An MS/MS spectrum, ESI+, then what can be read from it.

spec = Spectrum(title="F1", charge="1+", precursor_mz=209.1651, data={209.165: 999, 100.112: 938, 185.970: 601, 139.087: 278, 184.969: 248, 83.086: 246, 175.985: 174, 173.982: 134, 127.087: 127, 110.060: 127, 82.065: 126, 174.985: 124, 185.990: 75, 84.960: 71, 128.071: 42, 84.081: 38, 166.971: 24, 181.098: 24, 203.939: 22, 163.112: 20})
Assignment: No confident formula. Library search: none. Retention 2.8 min.

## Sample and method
Mass spectrometer: Q-Exactive
Run type: blank
Dataset: Pseudonitzschia Metabolomes
MassIVE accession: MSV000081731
